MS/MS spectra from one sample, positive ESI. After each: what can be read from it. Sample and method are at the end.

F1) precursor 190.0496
85.0285 (32), 139.9820 (22), 144.0441 (23), 162.0550 (999, C9H8NO2+ (loss of CO)), 163.0585 (107), 167.9771 (37), 190.0498 (849, precursor)
-> [M+H]+ of C10H7NO3; best candidate, uncertain: Kynurenic acid, O=C(O)c1cc(=O)c2ccccc2[nH]1. Class: Quinolines and derivatives. Confidence 0.52. RT 157 s.
Chance of each structure for C10H7NO3 [M+H]+: Kynurenic acid, O=C(O)c1cc(=O)c2ccccc2[nH]1 52% | 8-hydroxy-2-quinolinecarboxylic acid, O=C(O)c1ccc2cccc(O)c2n1 7% | something else 41%

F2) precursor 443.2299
70.0290 (107, C3H4NO+), 70.0655 (999, C4H8N+), 72.0811 (526, C4H10N+), 84.0808 (711, C5H10N+), 86.0966 (959, C5H12N+), 93.0698 (99, C7H9+), 107.0491 (96, C7H7O+), 110.0709 (157, C5H8N3+), 114.0662 (208, C4H8N3O+), 114.1027 (260, C5H12N3+), 116.0708 (533, C5H10NO2+), 120.0806 (111, C8H10N+), 136.0755 (103, C8H10NO+), 137.0597 (91, C8H9O2+), 183.1490 (94, C10H19N2O+), 211.1453 (103, C11H19N2O2+), 234.1485 (96, C14H20NO2+), 443.2265 (652, precursor)
-> Ion C23H31N4O5+, likely [M+H]+ of C23H30N4O5; structure open. This scan alone may not settle the call. Confidence 0.91. RT 156 s.

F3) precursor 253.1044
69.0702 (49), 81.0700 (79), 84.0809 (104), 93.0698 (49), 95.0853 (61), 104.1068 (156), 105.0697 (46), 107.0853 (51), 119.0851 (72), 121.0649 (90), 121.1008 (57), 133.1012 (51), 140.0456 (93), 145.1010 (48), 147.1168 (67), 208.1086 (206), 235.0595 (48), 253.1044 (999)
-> Low-mass fragments fit 107.0853 C8H11+, 104.1068 C5H14NO+, 95.0853 C7H11+, 93.0698 C7H9+, 84.0809 C5H10N+, 81.0700 C6H9+, 69.0702 C5H9+. RT 155 s.

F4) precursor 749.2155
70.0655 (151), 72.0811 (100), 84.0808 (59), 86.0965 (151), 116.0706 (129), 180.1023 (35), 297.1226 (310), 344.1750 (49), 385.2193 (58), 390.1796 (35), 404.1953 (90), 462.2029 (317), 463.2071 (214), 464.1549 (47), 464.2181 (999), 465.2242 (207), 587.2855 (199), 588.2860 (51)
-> Low-mass fragments fit 116.0706 C5H10NO2+, 86.0965 C5H12N+, 84.0808 C5H10N+, 72.0811 C4H10N+, 70.0655 C4H8N+. RT 156 s.

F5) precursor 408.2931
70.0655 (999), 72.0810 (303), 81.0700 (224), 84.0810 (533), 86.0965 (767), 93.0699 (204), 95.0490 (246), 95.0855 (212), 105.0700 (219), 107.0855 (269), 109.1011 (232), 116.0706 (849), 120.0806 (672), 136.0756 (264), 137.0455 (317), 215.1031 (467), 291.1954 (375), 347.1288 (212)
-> Low-mass fragments fit 120.0806 C8H10N+, 116.0706 C5H10NO2+, 109.1011 C8H13+, 107.0855 C8H11+, 105.0700 C8H9+, 95.0855 C7H11+, 93.0699 C7H9+, 86.0965 C5H12N+, 84.0810 C5H10N+, 81.0700 C6H9+, 72.0810 C4H10N+, 70.0655 C4H8N+. Formula candidates: C20H42NO7+ (score 0.18, explains 87%). RT 155 s.

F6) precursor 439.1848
70.0654 (289, C4H8N+), 72.0811 (799, C4H10N+), 84.0809 (218, C5H10N+), 86.0965 (216, C5H12N+), 110.0713 (169), 116.0704 (179, C5H10NO2+), 137.0597 (828, C8H9O2+), 201.0543 (710, C12H9O3+), 233.0921 (171, C12H13N2O3+), 242.1752 (174), 244.0597 (124, C13H10NO4+), 256.0604 (392, C14H10NO4+), 298.1046 (116), 323.0910 (464, C19H15O5+), 324.0946 (145), 422.1596 (999, C24H24NO6+ (loss of NH3)), 423.1626 (347), 439.1844 (926, precursor)
-> Ion C24H27N2O6+, likely [M+H]+ of C24H26N2O6; structure open. This scan alone may not settle the call. Confidence 0.78. RT 157 s.

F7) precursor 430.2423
70.0654 (346, C4H8N+), 72.0810 (539, C4H10N+), 81.0700 (165, C6H9+), 84.0809 (480, C5H10N+ tetrahydropyridinium (piperidine type)), 86.0965 (533, C5H12N+), 110.0714 (69), 115.0390 (121, C5H7O3+ from *C(=O)CCC(=O)OC), 116.0707 (380, C5H10NO2+), 120.0806 (141, C8H10N+), 123.1167 (259, C9H15+), 130.0857 (94, C6H12NO2+), 159.0652 (250, C7H11O4+ from *CCOC(=O)CCC(=O)OC), 216.1231 (999, C10H18NO4+), 217.1260 (148), 273.1228 (690), 274.1264 (115), 411.2345 (158), 430.2467 (644, precursor)
-> Likely COC(=O)CCC(=O)OCCN1C(C)(C)CC(OC(=O)CCC(=O)OC)CC1(C)C (C21H35NO8, [M+H]+). This scan alone may not settle the call. Confidence 0.73. RT 156 s.
Chance of each structure for C21H35NO8 [M+H]+: COC(=O)CCC(=O)OCCN1C(C)(C)CC(OC(=O)CCC(=O)OC)CC1(C)C 73% | something else 27%

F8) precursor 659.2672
70.0654 (94, C4H8N+), 86.0965 (102, C5H12N+), 162.0523 (103, C7H9NNaO2+), 163.0604 (761), 188.0678 (120), 283.1045 (67), 291.1454 (131), 309.1203 (106), 329.1464 (473), 330.1505 (74), 333.1198 (100), 334.1281 (118), 335.1360 (999), 336.1405 (247), 474.1993 (290), 475.2053 (189), 615.2783 (994, C32H40N4NaO7+ (loss of CO2)), 616.2823 (379)
-> Tentative composition C33H40N4NaO9+. Class: Tetrapyrroles and derivatives. Confidence 0.74. RT 157 s.

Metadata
Source: Mus musculus
Acquired on: Q Exactive
Preparation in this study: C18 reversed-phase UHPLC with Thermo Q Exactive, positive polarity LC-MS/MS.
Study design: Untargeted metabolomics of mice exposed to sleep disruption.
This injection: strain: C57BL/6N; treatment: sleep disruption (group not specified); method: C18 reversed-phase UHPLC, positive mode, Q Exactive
Dataset: ONR MouseStudy
Tags: Sleep disruption
